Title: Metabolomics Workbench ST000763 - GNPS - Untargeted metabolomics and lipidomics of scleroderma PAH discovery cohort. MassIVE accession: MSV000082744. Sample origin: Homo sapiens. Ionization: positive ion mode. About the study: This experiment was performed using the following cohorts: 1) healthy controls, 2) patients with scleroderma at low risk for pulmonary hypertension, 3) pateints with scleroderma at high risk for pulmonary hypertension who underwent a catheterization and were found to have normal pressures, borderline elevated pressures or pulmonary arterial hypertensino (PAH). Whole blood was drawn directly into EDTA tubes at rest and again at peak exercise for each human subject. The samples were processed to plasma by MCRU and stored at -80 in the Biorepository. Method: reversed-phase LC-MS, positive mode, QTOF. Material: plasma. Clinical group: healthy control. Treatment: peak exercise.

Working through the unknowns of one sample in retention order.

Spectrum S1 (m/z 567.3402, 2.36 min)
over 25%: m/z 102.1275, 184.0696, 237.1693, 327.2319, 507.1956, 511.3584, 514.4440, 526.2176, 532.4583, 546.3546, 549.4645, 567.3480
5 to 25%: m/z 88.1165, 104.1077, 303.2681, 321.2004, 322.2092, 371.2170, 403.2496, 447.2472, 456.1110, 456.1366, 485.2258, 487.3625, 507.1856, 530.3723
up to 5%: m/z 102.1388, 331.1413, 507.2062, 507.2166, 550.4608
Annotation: Fragments with one fitting formula: 104.1077 C5H14NO+, 102.1275 C6H16N+. No formula scored well. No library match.

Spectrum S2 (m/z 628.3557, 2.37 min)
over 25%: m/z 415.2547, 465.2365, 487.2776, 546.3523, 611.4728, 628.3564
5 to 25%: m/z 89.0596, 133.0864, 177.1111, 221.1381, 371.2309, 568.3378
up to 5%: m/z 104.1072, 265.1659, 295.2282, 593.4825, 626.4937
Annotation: Neutral losses: C2H4O2 to 568.3378. Fragments with one fitting formula: 89.0596 C4H9O2+. No formula scored well. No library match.

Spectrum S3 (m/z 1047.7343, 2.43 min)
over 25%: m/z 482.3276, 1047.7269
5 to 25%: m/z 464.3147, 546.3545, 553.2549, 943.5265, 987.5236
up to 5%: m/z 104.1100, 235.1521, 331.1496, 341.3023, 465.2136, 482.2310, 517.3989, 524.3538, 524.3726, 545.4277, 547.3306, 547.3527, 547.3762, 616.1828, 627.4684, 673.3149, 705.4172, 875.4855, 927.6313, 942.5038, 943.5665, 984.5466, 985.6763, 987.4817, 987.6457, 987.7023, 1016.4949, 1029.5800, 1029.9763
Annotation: A weak lead: LPC 18:0, C26H54NO7P, [2M+H]+. Another ion of the same compound would help confirm this.
Peaks:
235.1521 C11H23O5+
341.3023 C21H41O3+
987.7023 C51H105O13P2+ (CH4N2O lost)
1047.7269 C52H109N2O14P2+ (precursor)
